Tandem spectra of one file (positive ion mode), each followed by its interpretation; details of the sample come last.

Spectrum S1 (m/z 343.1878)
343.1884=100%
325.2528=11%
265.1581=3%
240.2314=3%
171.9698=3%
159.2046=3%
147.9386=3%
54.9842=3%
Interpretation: Best ion formula, uncertain: C19H28NaO4+. A better scan would help confirm this. Elutes at 306 s.

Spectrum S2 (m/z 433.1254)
433.1256=100% precursor
415.3195=28%
415.1170=11% C23H20NaO6+ (H2O lost)
285.1807=11%
245.1535=15%
189.1245=13%
175.1119=15% C12H15O+
157.1013=8% C12H13+
149.0966=67% C10H13O+
126.0913=56%
121.1011=9% C9H13+
109.1012=33% C8H13+
107.0856=12% C8H11+
105.0696=8% C8H9+
97.0652=8% C6H9O+
95.0858=14% C7H11+
81.0703=9% C6H9+
67.0547=8% C5H7+
Interpretation: [M+Na]+ of C23H22O7; a weak lead is [IIN-based: Match], C=C(C)C1Cc2c(ccc3c2OC2COc4cc(OC)c(OC)cc4C2(O)C3=O)O1 or something close to it. Elutes at 298 s.
Possible structures for C23H22O7 [M+Na]+ (probability): 33% [IIN-based: Match], C=C(C)C1Cc2c(ccc3c2OC2COc4cc(OC)c(OC)cc4C2(O)C3=O)O1 | 67% none of these

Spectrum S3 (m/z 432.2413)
413.3054=5%
395.2951=9%
269.2108=11% C16H29O3+
251.2006=12% C16H27O2+
223.2059=100% C15H27O+
169.1224=20% C10H17O2+
164.0375=16% C5H10NO3S+
155.1431=24% C10H19O+
127.1118=25% C8H15O+
122.0270=34% C3H8NO2S+
121.1013=4%
118.0322=8% C4H8NOS+
109.1016=9% C8H13+
107.0856=4%
95.0856=13% C7H11+
81.0701=10% C6H9+
76.0218=8% C2H6NS+
57.0704=16% C4H9+
Interpretation: C21H38NO6S+; most likely C21H37NO6S as [M+H]+. No structure assigned. Likely class: Carboxylic acids and derivatives. Elutes at 317 s.

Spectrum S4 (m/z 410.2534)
362.2330=6% C21H32NO4+ (CH4O2 lost)
293.2298=7%
292.2270=100% C18H30NO2+
280.2269=20% C17H30NO2+
274.2167=19% C18H28NO+
262.2179=5% C17H28NO+
199.1480=5% C15H19+
159.1167=7% C12H15+
157.1014=6% C12H13+
145.1014=6% C11H13+
135.1174=5% C10H15+
119.0861=6% C9H11+
109.1011=6% C8H13+
107.0860=7% C8H11+
95.0855=8% C7H11+
93.0701=8% C7H9+
81.0701=9% C6H9+
67.0547=8% C5H7+
Interpretation: Best ion formula, uncertain: C22H36NO6+. Elutes at 278 s.

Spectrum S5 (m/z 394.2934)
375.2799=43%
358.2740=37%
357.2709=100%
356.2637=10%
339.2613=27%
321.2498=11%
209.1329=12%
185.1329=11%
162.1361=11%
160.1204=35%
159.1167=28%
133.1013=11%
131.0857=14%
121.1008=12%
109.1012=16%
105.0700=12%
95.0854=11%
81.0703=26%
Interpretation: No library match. No formula scored well. Small ions: 159.1167 C12H15+, 133.1013 C10H13+, 131.0857 C10H11+, 121.1008 C9H13+, 109.1012 C8H13+, 105.0700 C8H9+, 95.0854 C7H11+, 81.0703 C6H9+. Elutes at 282 s.

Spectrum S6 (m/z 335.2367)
335.2381=100% precursor
317.2268=10% C24H29+ (H2O lost)
279.1778=8%
277.1946=8% C21H25+ (C3H6O lost)
247.1703=6%
211.1482=11% C16H19+
210.1127=13%
192.1024=12%
183.1180=5% C14H15+
169.1019=6% C13H13+
159.1170=12% C12H15+
157.1014=8% C12H13+
147.1175=6% C11H15+
145.1014=10% C11H13+
121.1016=5% C9H13+
107.0860=6% C8H11+
105.0702=6% C8H9+
95.0858=7% C7H11+
Interpretation: Composition C24H31O+; not identified further. A better scan would help confirm this. Elutes at 290 s.

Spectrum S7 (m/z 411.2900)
411.2900=100% precursor
393.2777=21% C27H37O2+ (H2O lost)
356.2664=38%
225.1642=12% C17H21+
211.1486=17% C16H19+
197.1327=16% C15H17+
185.1328=14% C14H17+
173.1329=14% C13H17+
159.1172=28% C12H15+
157.1016=15% C12H13+
147.1171=18% C11H15+
145.1017=14% C11H13+
143.0858=13% C11H11+
135.1171=15% C10H15+
105.0702=17% C8H9+
95.0858=21% C7H11+
93.0702=13% C7H9+
81.0703=17% C6H9+
Interpretation: Composition C27H39O3+; not identified further. Elutes at 270 s.

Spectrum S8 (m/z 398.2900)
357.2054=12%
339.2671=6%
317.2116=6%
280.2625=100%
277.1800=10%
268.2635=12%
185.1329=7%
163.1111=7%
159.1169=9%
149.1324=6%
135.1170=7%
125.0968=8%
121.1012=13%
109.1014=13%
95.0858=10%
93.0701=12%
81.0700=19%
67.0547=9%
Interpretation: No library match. No formula scored well. Small ions: 159.1169 C12H15+, 149.1324 C11H17+, 135.1170 C10H15+, 125.0968 C8H13O+, 121.1012 C9H13+, 109.1014 C8H13+, 95.0858 C7H11+, 93.0701 C7H9+, 81.0700 C6H9+, 67.0547 C5H7+. Elutes at 295 s.

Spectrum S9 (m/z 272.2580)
272.2583=100% precursor
255.2522=1%
254.2478=8% C16H32NO+ (H2O lost)
187.1485=1%
173.1319=1%
147.1169=1% C11H15+
145.1015=1%
121.1014=1%
104.0706=22% C4H10NO2+
100.0757=1% C5H10NO+
95.0852=1%
85.1016=3% C6H13+
71.0858=5% C5H11+
58.0656=14% C3H8N+
57.0704=6% C4H9+
Interpretation: [M+H]+ of C16H33NO2; probably 2-(Dodecyldimethylammonio)acetate, CCCCCCCCCCCC[N+](C)(C)CC(=O)[O-] or a near isomer. Likely class: Carboxylic acids and derivatives. Elutes at 308 s.
Possible structures for C16H33NO2 [M+H]+ (probability): 81% 2-(Dodecyldimethylammonio)acetate, CCCCCCCCCCCC[N+](C)(C)CC(=O)[O-] | 19% none of these

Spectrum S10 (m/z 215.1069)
215.1073=20% precursor
172.0829=5%
137.0598=59% C8H9O2+ (C6H6 lost)
123.0443=5% C7H7O2+ (C7H8 lost)
109.0648=2%
106.0736=2%
105.0700=100% C8H9+
91.0545=2%
79.0546=3%
Interpretation: [M+H]+ of C14H14O2; a weak lead is Dihydropinosylvin, Oc1cc(O)cc(CCc2ccccc2)c1 or something close to it. Likely class: Stilbenes. Elutes at 277 s.
Possible structures for C14H14O2 [M+H]+ (probability): 30% Phenylethyl resorcinol, CC(c1ccccc1)c1ccc(O)cc1O | 15% Dihydropinosylvin, Oc1cc(O)cc(CCc2ccccc2)c1 | 5% 2-(1-phenylethyl)benzene-1,3-diol, CC(c1ccccc1)c1c(O)cccc1O | 50% none of these

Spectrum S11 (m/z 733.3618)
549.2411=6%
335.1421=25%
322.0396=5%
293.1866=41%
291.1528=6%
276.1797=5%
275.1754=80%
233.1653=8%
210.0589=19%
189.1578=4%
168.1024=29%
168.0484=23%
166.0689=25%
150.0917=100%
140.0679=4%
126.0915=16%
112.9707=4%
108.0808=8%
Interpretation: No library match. No formula scored well. Small ions: 150.0917 C9H12NO+, 126.0915 C7H12NO+, 108.0808 C7H10N+. Elutes at 308 s.

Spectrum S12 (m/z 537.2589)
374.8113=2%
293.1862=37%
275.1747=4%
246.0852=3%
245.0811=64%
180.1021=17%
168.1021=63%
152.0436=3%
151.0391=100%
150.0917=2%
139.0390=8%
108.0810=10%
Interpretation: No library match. Tentative formulas, best first: C30H37N2O7+ (90% of fragment height). Small ions: 139.0390 C7H7O3+, 108.0810 C7H10N+. Elutes at 287 s.

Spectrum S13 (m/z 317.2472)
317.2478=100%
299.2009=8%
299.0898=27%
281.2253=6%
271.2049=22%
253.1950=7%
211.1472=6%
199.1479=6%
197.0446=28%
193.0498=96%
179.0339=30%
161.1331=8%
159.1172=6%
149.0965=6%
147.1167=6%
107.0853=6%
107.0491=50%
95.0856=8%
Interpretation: Composition C21H33O2+; not identified further. Elutes at 299 s.

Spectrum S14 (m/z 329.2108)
329.2117=61% precursor
312.2036=6%
311.2005=80% C21H27O2+ (H2O lost)
311.1650=5%
283.1689=5% C19H23O2+ (C2H6O lost)
270.1919=6%
269.1902=100% C19H25O+ (C2H4O2 lost)
251.1778=38%
211.1480=19% C16H19+
209.1325=6% C16H17+
195.1167=15% C15H15+
181.1012=6% C14H13+
175.1107=5%
157.1022=5% C12H13+
155.0858=6% C12H11+
145.1014=20% C11H13+
95.0858=5% C7H11+
59.0497=7% C3H7O+
Interpretation: C21H29O3+; most likely C21H28O3 as [M+H]+. No structure assigned. Elutes at 305 s.

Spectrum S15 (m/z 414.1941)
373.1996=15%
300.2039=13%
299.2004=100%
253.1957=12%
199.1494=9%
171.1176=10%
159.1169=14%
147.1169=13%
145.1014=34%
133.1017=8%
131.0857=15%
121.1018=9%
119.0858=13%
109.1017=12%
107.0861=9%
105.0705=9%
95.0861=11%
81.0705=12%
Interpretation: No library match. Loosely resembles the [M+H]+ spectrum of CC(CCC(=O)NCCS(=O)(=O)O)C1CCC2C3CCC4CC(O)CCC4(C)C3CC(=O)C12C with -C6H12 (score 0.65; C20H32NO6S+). Tentative formulas, best first: C23H29ClN3O2+ (82% of fragment height). Small ions: 171.1176 C13H15+, 159.1169 C12H15+, 147.1169 C11H15+, 145.1014 C11H13+, 133.1017 C10H13+, 131.0857 C10H11+, 121.1018 C9H13+, 119.0858 C9H11+, 109.1017 C8H13+, 107.0861 C8H11+, 105.0705 C8H9+, 95.0861 C7H11+, 81.0705 C6H9+. Elutes at 274 s.

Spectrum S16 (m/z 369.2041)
369.2038=100% precursor
351.2314=6%
333.2214=5%
323.2370=11%
311.1993=2% C19H28NaO2+ (C2H2O2 lost)
227.1441=2% C16H19O+
211.1480=2% C16H19+
209.1329=2% C16H17+
197.1329=5% C15H17+
195.1169=2% C15H15+
183.1169=5% C14H15+
173.0965=5% C12H13O+
169.1012=2% C13H13+
155.0858=6% C12H11+
145.1012=6% C11H13+
105.0701=2% C8H9+
97.0648=3% C6H9O+
95.0854=2% C7H11+
Interpretation: Best ion formula, uncertain: C21H30NaO4+. Elutes at 305 s.
Possible structures for C21H30O4 [M+Na]+ (probability): 19% Algestone, CC(=O)C1(O)C(O)CC2C3CCC4=CC(=O)CCC4(C)C3CCC21C | 81% none of these

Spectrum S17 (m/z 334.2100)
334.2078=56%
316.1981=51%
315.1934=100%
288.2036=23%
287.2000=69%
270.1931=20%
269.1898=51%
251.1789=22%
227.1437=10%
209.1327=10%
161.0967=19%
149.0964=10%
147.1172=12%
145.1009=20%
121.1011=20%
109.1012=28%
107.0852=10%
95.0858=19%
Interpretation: Best ion formula, uncertain: C20H29O4+. The selected precursor is its M+1 isotope peak. Elutes at 277 s.

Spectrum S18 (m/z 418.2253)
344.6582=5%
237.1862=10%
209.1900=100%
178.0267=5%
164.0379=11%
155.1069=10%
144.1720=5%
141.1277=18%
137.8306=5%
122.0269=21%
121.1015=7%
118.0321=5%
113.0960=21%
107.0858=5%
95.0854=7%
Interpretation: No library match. Tentative formulas, best first: C20H36NO6S+ (87% of fragment height). Top candidate: [M+H]+ of C20H35NO6S. Assuming C20H36NO6S+: peaks explained: 237.1862 C15H25O2+, 209.1900 C14H25O+, 164.0379 C5H10NO3S+, 155.1069 C9H15O2+, 141.1277 C9H17O+, 122.0269 C3H8NO2S+, 121.1015 C9H13+, 118.0321 C4H8NOS+, 113.0960 C7H13O+, 107.0858 C8H11+, 95.0854 C7H11+. Elutes at 298 s.

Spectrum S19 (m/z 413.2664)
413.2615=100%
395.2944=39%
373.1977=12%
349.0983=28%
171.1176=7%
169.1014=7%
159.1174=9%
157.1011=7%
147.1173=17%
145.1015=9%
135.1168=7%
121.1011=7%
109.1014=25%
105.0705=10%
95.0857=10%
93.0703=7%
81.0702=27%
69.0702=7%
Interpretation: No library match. No formula scored well. Small ions: 171.1176 C13H15+, 169.1014 C13H13+, 159.1174 C12H15+, 157.1011 C12H13+, 147.1173 C11H15+, 145.1015 C11H13+, 135.1168 C10H15+, 121.1011 C9H13+, 109.1014 C8H13+, 105.0705 C8H9+, 95.0857 C7H11+, 93.0703 C7H9+, 81.0702 C6H9+, 69.0702 C5H9+. Elutes at 266 s.

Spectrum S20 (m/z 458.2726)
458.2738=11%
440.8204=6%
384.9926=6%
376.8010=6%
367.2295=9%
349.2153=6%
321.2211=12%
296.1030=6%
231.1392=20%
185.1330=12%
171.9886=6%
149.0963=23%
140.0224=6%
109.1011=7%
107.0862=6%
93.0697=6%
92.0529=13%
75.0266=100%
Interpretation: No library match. Tentative formulas, best first: C27H40NO3S+ (66% of fragment height). Small ions: 149.0963 C10H13O+, 109.1011 C8H13+, 107.0862 C8H11+, 93.0697 C7H9+. Elutes at 315 s.

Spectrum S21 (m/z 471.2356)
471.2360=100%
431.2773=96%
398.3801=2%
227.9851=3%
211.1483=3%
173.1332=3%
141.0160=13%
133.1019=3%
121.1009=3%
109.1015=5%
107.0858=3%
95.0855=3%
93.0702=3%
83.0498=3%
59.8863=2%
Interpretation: Best ion formula, uncertain: C25H36NaO7+. Elutes at 284 s.

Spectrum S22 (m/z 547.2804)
323.0203=3%
293.1859=22% C16H25N2O3+
256.1056=4%
255.1017=70% C16H15O3+
180.1021=10% C10H14NO2+
168.1022=35% C9H14NO2+
152.0424=3%
151.0390=100% C8H7O3+
145.0649=2%
91.9106=3%
71.9014=2%
Interpretation: Best ion formula, uncertain: C32H39N2O6+. Elutes at 315 s.

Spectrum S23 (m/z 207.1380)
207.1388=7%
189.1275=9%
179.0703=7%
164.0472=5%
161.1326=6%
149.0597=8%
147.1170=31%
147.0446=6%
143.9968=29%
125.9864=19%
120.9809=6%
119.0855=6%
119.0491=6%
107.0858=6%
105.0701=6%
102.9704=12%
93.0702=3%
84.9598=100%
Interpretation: C13H19O2+; most likely C13H18O2 as [M+H]+. No structure assigned. Much of the strong signal is not assigned to this ion. Elutes at 275 s.

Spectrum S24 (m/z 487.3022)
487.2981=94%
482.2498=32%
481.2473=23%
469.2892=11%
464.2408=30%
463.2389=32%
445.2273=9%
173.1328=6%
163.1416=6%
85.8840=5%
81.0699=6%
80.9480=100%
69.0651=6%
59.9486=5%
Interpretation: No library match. No formula scored well. Small ions: 173.1328 C13H17+, 81.0699 C6H9+. Elutes at 294 s.

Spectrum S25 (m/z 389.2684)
389.2706=70% precursor
372.2646=11%
371.2589=78% C24H35O3+ (H2O lost)
354.2502=15%
353.2480=100% C24H33O2+ (2 H2O lost)
335.2372=55% C24H31O+ (3 H2O lost)
317.2257=18% C24H29+ (H8O4 lost)
159.1167=21% C12H15+
157.1018=11% C12H13+
147.1171=11% C11H15+
145.1020=11% C11H13+
135.1176=11% C10H15+
119.0860=14% C9H11+
109.1016=11% C8H13+
107.0859=12% C8H11+
95.0859=14% C7H11+
93.0701=11% C7H9+
81.0700=16% C6H9+
Interpretation: [M+H-2H2O]+ of C24H40O6; probably CC(CCC(=O)O)C1CCC2C3C(O)C(O)C4CC(O)CCC4(C)C3CC(O)C12C or a near isomer. Likely class: Steroids and steroid derivatives. Elutes at 276 s.
Possible structures (probability): 11% 3beta,7alpha,12alpha-Trihydroxychol-5-en-24-oic Acid, CC(CCC(=O)O)C1CCC2C3C(O)C=C4CC(O)CCC4(C)C3CC(O)C12C as [M+H-H2O]+ | 5% CC(CCC(=O)O)C1CCC2C3C(O)C(O)C4CC(O)CCC4(C)C3CC(O)C12C as [M+H-2H2O]+ | 4% CC(CCC(=O)O)C1CCC2C3C(=O)C(O)C4CC(O)CCC4(C)C3CCC12C as [M+H-H2O]+ | 80% none of these

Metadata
Sample origin: Rattus norvegicus
MS platform: Q Exactive
Study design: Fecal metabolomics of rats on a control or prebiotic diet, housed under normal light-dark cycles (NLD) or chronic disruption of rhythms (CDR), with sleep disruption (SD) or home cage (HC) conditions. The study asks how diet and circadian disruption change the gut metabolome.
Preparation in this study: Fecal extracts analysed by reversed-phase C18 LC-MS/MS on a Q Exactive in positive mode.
Material: feces
Treatment: prebiotic diet
Setting: normal light-dark cycle
Dataset: ONR Primary - Rat - fecal
Tags: ONR, Stool, metabolomics, sleep, GNPS
